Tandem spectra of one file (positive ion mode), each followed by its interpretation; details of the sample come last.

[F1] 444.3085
strong (>30%): 199.0728 [C6H16O5P+] 299.1613 [C12H28O6P+] 399.2502 [C18H40O7P+] 101.0964 [C6H13O+]
medium (5-30%): 89.0602 [C4H9O2+] 83.0860 [C6H11+] 143.0103 [C2H8O5P+] 300.1647 98.9845 [H4O4P+] 400.2534
Interpretation: Ion C20H47NO7P+, likely [M+NH4]+ of C20H43O7P; structure open. Estimated probability 0.85. Eluted at 5.3 min.
Chance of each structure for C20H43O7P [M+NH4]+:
- 10% CCCCCCOCCOP(=O)(OCCOCCCC)OCCOCCCC (in silico)
- 90% other

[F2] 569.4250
strong (>30%): 89.0602 [C4H9O2+] 133.0859 [C6H13O3+]
medium (5-30%): 85.1017 [C6H13+] 177.1119 [C8H17O4+] 87.0445 [C4H7O2+] 117.0912 [C6H13O2+] 227.2002 [C14H27O2+]
weak (<5%): 90.0634 134.0892 97.1016
Interpretation: Tentatively CCCCCCCCCCCOCCOCCOCCOCCOCCOCCOCCOCCOCCO or a related isomer (C29H60O10, [M+H]+). Estimated probability 0.51. Eluted at 5.4 min.
Chance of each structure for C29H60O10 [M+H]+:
- 51% CCCCCCCCCCCOCCOCCOCCOCCOCCOCCOCCOCCOCCO
- 49% other

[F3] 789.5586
strong (>30%): 89.0602 [C4H9O2+] 133.0859 [C6H13O3+]
medium (5-30%): 227.2002 [C14H27O2+] 85.1017 [C6H13+] 87.0445 [C4H7O2+] 177.1120 [C8H17O4+] 117.0912 [C6H13O2+]
weak (<5%): 131.0704 [C6H11O3+] 90.0635 97.1016
Interpretation: Tentative composition C39H81O15+. Estimated probability 0.58. Eluted at 5.4 min.
Chance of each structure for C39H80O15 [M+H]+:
- 41% CCCCCCCCCCCOCCOCCOCCOCCOCCOCCOCCOCCOCCOCCOCCOCCOCCOCCO
- 59% other

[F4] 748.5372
strong (>30%): 89.0602 [C4H9O2+] 133.0860 [C6H13O3+]
medium (5-30%): 85.1017 [C6H13+] 87.0446 [C4H7O2+] 177.1121 [C8H17O4+] 227.1273 [C12H19O4+] 117.0912 [C6H13O2+] 189.1121 [C9H17O4+] 125.0962 [C8H13O+] 121.0649 [C8H9O+]
Interpretation: Tentative composition C36H78NO14+. Estimated probability 0.56. Eluted at 5.3 min.
Chance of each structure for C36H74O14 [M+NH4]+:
- 34% CCCCCCCCCCOCCOCCOCCOCCOCCOCCOCCOCCOCCOCCOCCOCCOCCO
- 66% other

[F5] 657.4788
strong (>30%): 89.0602 [C4H9O2+] 133.0859 [C6H13O3+]
medium (5-30%): 85.1017 [C6H13+] 177.1120 [C8H17O4+] 87.0446 [C4H7O2+] 117.0912 [C6H13O2+] 227.2002 [C14H27O2+]
weak (<5%): 90.0634 134.0892 97.1016
Interpretation: Tentatively CCCCCCCCCCCOCCOCCOCCOCCOCCOCCOCCOCCOCCOCCOCCO or a related isomer (C33H68O12, [M+H]+). Estimated probability 0.52. Eluted at 5.3 min.
Chance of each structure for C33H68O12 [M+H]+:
- 52% CCCCCCCCCCCOCCOCCOCCOCCOCCOCCOCCOCCOCCOCCOCCO
- 48% other

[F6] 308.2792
strong (>30%): 89.0602 151.0964 [C6H15O4+]
medium (5-30%): 133.0859 85.1017 [C6H13+] 291.2526 [C16H35O4+] 152.0997 292.2560 107.0705 [C4H11O3+] 90.0634
weak (<5%): 229.2159
Interpretation: Tentatively 2-[2-(2-decoxyethoxy)ethoxy]ethanol, CCCCCCCCCCOCCOCCOCCO or a related isomer (C16H34O4, [M+NH4]+). Estimated probability 0.56. Eluted at 5.3 min.
Chance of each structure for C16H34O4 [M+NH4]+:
- 56% 2-[2-(2-decoxyethoxy)ethoxy]ethanol, CCCCCCCCCCOCCOCCOCCO
- 11% 2-[2-[2-(8-methylnonoxy)ethoxy]ethoxy]ethanol, CC(C)CCCCCCCOCCOCCOCCO
- 33% other

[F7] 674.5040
strong (>30%): 89.0602 [C4H9O2+] 133.0859 [C6H13O3+]
medium (5-30%): 85.1017 [C6H13+] 177.1119 [C8H17O4+] 87.0445 [C4H7O2+] 117.0912 [C6H13O2+] 243.2315 [C15H31O2+]
weak (<5%): 90.0634 99.1171 287.2575
Interpretation: Tentatively CCCCCCCCCCCOCCOCCOCCOCCOCCOCCOCCOCCOCCOCCOCCO or a related isomer (C33H68O12, [M+NH4]+). Likely class: Organooxygen compounds. Estimated probability 0.62. Eluted at 5.4 min.
Chance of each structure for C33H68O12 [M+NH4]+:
- 62% CCCCCCCCCCCOCCOCCOCCOCCOCCOCCOCCOCCOCCOCCOCCO
- 38% other

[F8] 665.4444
strong (>30%): 665.4444 [C32H66NaO12+ precursor]
medium (5-30%): 313.2345 [C16H34NaO4+] 89.0602 [C4H9O2+]
weak (<5%): 133.0859 [C6H13O3+] 125.0962 [C8H13O+] 227.1273 [C12H19O4+] 95.0859 [C7H11+] 109.1015 [C8H13+] 107.0858 [C8H11+] 97.1015 [C7H13+]
Interpretation: Ion C32H66NaO12+, likely [M+Na]+ of C32H66O12; structure open. Another ion of the same compound would help confirm this. Estimated probability 0.76. Eluted at 5.3 min.

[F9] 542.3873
strong (>30%): 89.0602 [C4H9O2+] 133.0859 [C6H13O3+] 103.0393 [C4H7O3+] 85.1017 [C6H13+]
medium (5-30%): 177.1120 [C8H17O4+] 87.0446 [C4H7O2+] 97.1015 [C7H13+] 103.0757 [C5H11O2+] 117.0912 [C6H13O2+] 125.0962 [C8H13O+]
Interpretation: Tentatively CCCCCCCCCCOCCOCCOCCOCCOCCOCCOCCOCC(=O)O or a related isomer (C26H52O10, [M+NH4]+). Estimated probability 0.57. Eluted at 5.3 min.
Chance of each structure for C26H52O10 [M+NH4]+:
- 57% CCCCCCCCCCOCCOCCOCCOCCOCCOCCOCCOCC(=O)O
- 43% other

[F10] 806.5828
strong (>30%): 89.0602 [C4H9O2+] 133.0859 [C6H13O3+]
medium (5-30%): 85.1017 [C6H13+] 177.1120 [C8H17O4+] 87.0446 [C4H7O2+] 117.0912 [C6H13O2+] 243.2316 [C15H31O2+]
weak (<5%): 90.0635 131.0704 [C6H11O3+] 134.0892
Interpretation: Tentatively CCCCCCCCCCCOCCOCCOCCOCCOCCOCCOCCOCCOCCOCCOCCOCCOCCOCCO or a related isomer (C39H80O15, [M+NH4]+). Estimated probability 0.51. Eluted at 5.3 min.
Chance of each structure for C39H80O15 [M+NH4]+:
- 51% CCCCCCCCCCCOCCOCCOCCOCCOCCOCCOCCOCCOCCOCCOCCOCCOCCOCCO
- 49% other

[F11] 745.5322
strong (>30%): 89.0602 [C4H9O2+] 133.0859 [C6H13O3+]
medium (5-30%): 85.1017 [C6H13+] 87.0446 [C4H7O2+] 227.2003 [C14H27O2+] 177.1120 [C8H17O4+] 117.0912 [C6H13O2+]
weak (<5%): 90.0634 131.0704 97.1016
Interpretation: Tentative composition C37H77O14+. Estimated probability 0.83. Eluted at 5.3 min.

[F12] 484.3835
strong (>30%): 89.0602 [C4H9O2+] 133.0859 [C6H13O3+]
medium (5-30%): 85.1017 [C6H13+] 177.1120 [C8H17O4+] 467.3577 [C24H51O8+] 327.2007 [C14H31O8+] 229.2160 [C14H29O2+] 117.0911 [C6H13O2+] 273.2421
weak (<5%): 468.3607
Interpretation: Tentatively CCCCCCCCCCOCCOCCOCCOCCOCCOCCOCCO or a related isomer (C24H50O8, [M+NH4]+). Estimated probability 0.51. Eluted at 5.2 min.
Chance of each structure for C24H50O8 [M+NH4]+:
- 51% CCCCCCCCCCOCCOCCOCCOCCOCCOCCOCCO
- 49% other

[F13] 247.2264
strong (>30%): 89.0602 107.0706 [C4H11O3+] 85.1017 [C6H13+]
medium (5-30%): 124.0870 179.1065 90.0635
weak (<5%): 109.0286 108.0738 86.1050 193.1217
Interpretation: Tentatively 2-(2-decoxyethoxy)ethanol, CCCCCCCCCCOCCOCCO or a related isomer (C14H30O3, [M+H]+). Estimated probability 0.60. Eluted at 5.3 min.
Chance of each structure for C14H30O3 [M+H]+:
- 60% 2-(2-decoxyethoxy)ethanol, CCCCCCCCCCOCCOCCO
- 5% 2-[2-(8-methylnonoxy)ethoxy]ethanol, CC(C)CCCCCCCOCCOCCO
- 35% other

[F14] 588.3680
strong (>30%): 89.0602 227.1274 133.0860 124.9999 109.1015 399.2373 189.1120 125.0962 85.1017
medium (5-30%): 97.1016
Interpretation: By mass alone: 133.0860 C6H13O3+, 125.0962 C8H13O+, 109.1015 C8H13+, 97.1016 C7H13+, 89.0602 C4H9O2+, 85.1017 C6H13+. Possible markers: 133.0860 (polyethylene glycol unit), 89.0602 (polyethylene glycol unit). No formula scored well. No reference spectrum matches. Eluted at 5.2 min.

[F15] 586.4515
strong (>30%): 89.0602 [C4H9O2+] 133.0859 [C6H13O3+]
medium (5-30%): 85.1017 [C6H13+] 177.1119 [C8H17O4+] 117.0912 [C6H13O2+] 243.2315 [C15H31O2+] 569.4251 [C29H61O10+] 87.0445 [C4H7O2+]
weak (<5%): 287.2576 [C17H35O3+] 90.0634
Interpretation: [M+NH4]+ of C29H60O10; probably CCCCCCCCCCCOCCOCCOCCOCCOCCOCCOCCOCCOCCO or a near isomer. Likely class: Organooxygen compounds. Estimated probability 0.70. Eluted at 5.4 min.
Chance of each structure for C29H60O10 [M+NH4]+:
- 70% CCCCCCCCCCCOCCOCCOCCOCCOCCOCCOCCOCCOCCO
- 30% other

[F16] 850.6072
strong (>30%): 89.0602 [C4H9O2+] 133.0859 [C6H13O3+]
medium (5-30%): 85.1017 [C6H13+] 177.1120 [C8H17O4+] 87.0446 [C4H7O2+] 117.0912 [C6H13O2+] 243.2317 [C15H31O2+]
weak (<5%): 131.0704 [C6H11O3+] 90.0635 97.1016
Interpretation: Tentatively CCCCCCCCCCCOCCOCCOCCOCCOCCOCCOCCOCCOCCOCCOCCOCCOCCOCCOCCO or a related isomer (C41H84O16, [M+NH4]+). Estimated probability 0.52. Eluted at 5.3 min.
Chance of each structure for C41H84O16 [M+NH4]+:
- 40% CCCCCCCCCCCOCCOCCOCCOCCOCCOCCOCCOCCOCCOCCOCCOCCOCCOCCOCCO
- 60% other

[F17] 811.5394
strong (>30%): 811.5381 [C39H80NaO15+ precursor]
weak (<5%): 199.0730 89.0603 [C4H9O2+] 299.1618 399.2509 133.0859 [C6H13O3+]
Interpretation: Ion C39H80NaO15+, likely [M+Na]+ of C39H80O15; structure open. Another ion of the same compound would help confirm this. Estimated probability 0.83. Eluted at 5.3 min.

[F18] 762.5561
strong (>30%): 89.0602 [C4H9O2+] 421.2321 133.0859 [C6H13O3+]
medium (5-30%): 85.1017 [C6H13+] 177.1120 [C8H17O4+] 87.0445 [C4H7O2+] 146.9816 321.1432 117.0912 [C6H13O2+] 422.2353
Interpretation: Tentatively CCCCCCCCCCCOCCOCCOCCOCCOCCOCCOCCOCCOCCOCCOCCOCCOCCO or a related isomer (C37H76O14, [M+NH4]+). Estimated probability 0.51. Eluted at 5.3 min.
Chance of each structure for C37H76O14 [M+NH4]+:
- 41% CCCCCCCCCCCOCCOCCOCCOCCOCCOCCOCCOCCOCCOCCOCCOCCOCCO
- 59% other

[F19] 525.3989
strong (>30%): 89.0602 [C4H9O2+] 133.0859 [C6H13O3+]
medium (5-30%): 85.1017 [C6H13+] 177.1120 [C8H17O4+]
weak (<5%): 87.0445 [C4H7O2+] 117.0912 [C6H13O2+] 90.0634 134.0892 99.1172 97.1015
Interpretation: Tentatively CCCCCCCCCCCOCCOCCOCCOCCOCCOCCOCCOCCO or a related isomer (C27H56O9, [M+H]+). Likely class: Organooxygen compounds. Estimated probability 0.55. Eluted at 5.4 min.
Chance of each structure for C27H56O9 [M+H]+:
- 55% CCCCCCCCCCCOCCOCCOCCOCCOCCOCCOCCOCCO
- 45% other

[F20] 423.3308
strong (>30%): 89.0602 [C4H9O2+] 133.0859 [C6H13O3+]
medium (5-30%): 85.1017 [C6H13+] 177.1120 [C8H17O4+] 90.0634
weak (<5%): 283.1747 [C12H27O7+] 134.0892 83.0861 229.2161 117.0912
Interpretation: Tentatively CCCCCCCCCCOCCOCCOCCOCCOCCOCCO or a related isomer (C22H46O7, [M+H]+). Estimated probability 0.63. Eluted at 5.2 min.
Chance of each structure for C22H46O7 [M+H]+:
- 63% CCCCCCCCCCOCCOCCOCCOCCOCCOCCO
- 5% CCCCCC(CCC)COCCOCCOCCOCCOCCOCCO
- 32% other

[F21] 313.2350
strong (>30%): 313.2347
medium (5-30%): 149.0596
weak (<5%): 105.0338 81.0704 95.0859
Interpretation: Composition C16H34NaO4+; not identified further. Another ion of the same compound would help confirm this. Eluted at 5.3 min.

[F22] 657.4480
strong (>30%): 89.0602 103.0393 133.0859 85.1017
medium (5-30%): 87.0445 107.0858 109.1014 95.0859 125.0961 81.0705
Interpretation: By mass alone: 133.0859 C6H13O3+, 125.0961 C8H13O+, 109.1014 C8H13+, 107.0858 C8H11+, 103.0393 C4H7O3+, 95.0859 C7H11+, 89.0602 C4H9O2+, 87.0445 C4H7O2+, 85.1017 C6H13+, 81.0705 C6H9+. Possible markers: 133.0859 (polyethylene glycol unit), 89.0602 (polyethylene glycol unit). No formula scored well. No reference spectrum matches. Eluted at 5.2 min.

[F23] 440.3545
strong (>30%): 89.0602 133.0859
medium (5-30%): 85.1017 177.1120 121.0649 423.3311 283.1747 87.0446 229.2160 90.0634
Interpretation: By mass alone: 133.0859 C6H13O3+, 121.0649 C8H9O+, 89.0602 C4H9O2+, 87.0446 C4H7O2+, 85.1017 C6H13+. Possible markers: 133.0859 (polyethylene glycol unit), 89.0602 (polyethylene glycol unit). No formula scored well. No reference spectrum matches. Eluted at 5.4 min.

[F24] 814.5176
strong (>30%): 399.2502 [C18H40O7P+] 199.0728 [C6H16O5P+] 299.1614 [C12H28O6P+ from *OP(=O)(OCCOCCCC)OCCOCCCC]
medium (5-30%): 101.0964 [C6H13O+ from *CCOCCCC] 400.2535 83.0861 [C6H11+] 300.1648 143.0103 [C2H8O5P+] 98.9845 [H4O4P+] 200.0763
Interpretation: Likely Tri(butoxyethyl)phosphate, CCCCOCCOP(=O)(OCCOCCCC)OCCOCCCC (C18H39O7P, [2M+NH4]+). Another ion of the same compound would help confirm this. Estimated probability 0.74. Eluted at 5.3 min.

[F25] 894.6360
strong (>30%): 89.0602 [C4H9O2+] 133.0860 [C6H13O3+]
medium (5-30%): 85.1017 [C6H13+] 87.0446 [C4H7O2+] 177.1120 [C8H17O4+] 117.0912 [C6H13O2+]
weak (<5%): 131.0704 [C6H11O3+] 243.2317 [C15H31O2+] 90.0634 134.0892
Interpretation: [M+NH4]+ of C43H88O17; probably CCCCCCCCCCCOCCOCCOCCOCCOCCOCCOCCOCCOCCOCCOCCOCCOCCOCCOCCOCCO or a near isomer. Estimated probability 0.70. Eluted at 5.3 min.
Chance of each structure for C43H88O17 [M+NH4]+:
- 70% CCCCCCCCCCCOCCOCCOCCOCCOCCOCCOCCOCCOCCOCCOCCOCCOCCOCCOCCOCCO
- 30% other

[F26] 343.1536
strong (>30%): 163.0751 [C10H11O2+] 105.0338 [C7H5O+]
medium (5-30%): 164.0785 106.0370
weak (<5%): 95.0495
Interpretation: Tentatively Di(propylene glycol) dibenzoate, CC(COCC(C)OC(=O)c1ccccc1)OC(=O)c1ccccc1 (C20H22O5, [M+H]+). Likely class: Benzene and substituted derivatives. Estimated probability 0.61. Eluted at 5.3 min.
Chance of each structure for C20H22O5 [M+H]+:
- 61% Di(propylene glycol) dibenzoate, CC(COCC(C)OC(=O)c1ccccc1)OC(=O)c1ccccc1
- 11% 2-(2-benzoyloxypropoxy)propyl benzoate, CC(COC(=O)c1ccccc1)OCC(C)OC(=O)c1ccccc1
- 10% 3-(3-benzoyloxypropoxy)propyl benzoate, O=C(OCCCOCCCOC(=O)c1ccccc1)c1ccccc1
- 9% 2-(1-benzoyloxypropan-2-yloxy)propyl benzoate, CC(COC(=O)c1ccccc1)OC(C)COC(=O)c1ccccc1
- 9% other

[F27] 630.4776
strong (>30%): 89.0602 [C4H9O2+] 133.0859 [C6H13O3+]
medium (5-30%): 85.1017 [C6H13+] 177.1120 [C8H17O4+] 117.0912 [C6H13O2+] 87.0445 [C4H7O2+] 243.2316 [C15H31O2+]
weak (<5%): 613.4525 [C31H65O11+] 287.2578 [C17H35O3+] 90.0634
Interpretation: Tentatively CCCCCCCCCCCOCCOCCOCCOCCOCCOCCOCCOCCOCCOCCO or a related isomer (C31H64O11, [M+NH4]+). Estimated probability 0.58. Eluted at 5.4 min.
Chance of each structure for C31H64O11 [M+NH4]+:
- 58% CCCCCCCCCCCOCCOCCOCCOCCOCCOCCOCCOCCOCCOCCO
- 42% other

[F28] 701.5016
strong (>30%): 89.0602 [C4H9O2+] 133.0859 [C6H13O3+]
medium (5-30%): 85.1017 [C6H13+] 177.1119 [C8H17O4+] 87.0445 [C4H7O2+] 117.0911 [C6H13O2+] 227.2002 [C14H27O2+]
weak (<5%): 90.0634 134.0892 131.0702
Interpretation: Tentative composition C35H73O13+. Estimated probability 0.56. Eluted at 5.3 min.
Chance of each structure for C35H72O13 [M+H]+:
- 40% CCCCCCCCCCCOCCOCCOCCOCCOCCOCCOCCOCCOCCOCCOCCOCCO
- 60% other

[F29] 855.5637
strong (>30%): 855.5640 [C41H84NaO16+ precursor]
weak (<5%): 89.0602 [C4H9O2+] 133.0861 [C6H13O3+] 87.0445 [C4H7O2+]
Interpretation: Ion C41H84NaO16+, likely [M+Na]+ of C41H84O16; structure open. Another ion of the same compound would help confirm this. Estimated probability 0.74. Eluted at 5.3 min.

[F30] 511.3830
strong (>30%): 89.0602 [C4H9O2+] 133.0859 [C6H13O3+]
medium (5-30%): 85.1017 [C6H13+] 177.1120 [C8H17O4+] 87.0445 [C4H7O2+] 117.0911 [C6H13O2+]
weak (<5%): 90.0634 229.2159 134.0892 83.0861
Interpretation: Tentatively CCCCCCCCCCOCCOCCOCCOCCOCCOCCOCCOCCO or a related isomer (C26H54O9, [M+H]+). Likely class: Organooxygen compounds. Estimated probability 0.61. Eluted at 5.2 min.
Chance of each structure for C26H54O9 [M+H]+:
- 61% CCCCCCCCCCOCCOCCOCCOCCOCCOCCOCCOCCO
- 39% other

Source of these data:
Listed for the study as a whole: Homo sapiens, environmental samples
Acquired on: Orbitrap (Q-Exactive)
Study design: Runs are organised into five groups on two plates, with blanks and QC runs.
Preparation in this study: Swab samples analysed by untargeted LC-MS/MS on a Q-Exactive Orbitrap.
Material: swab
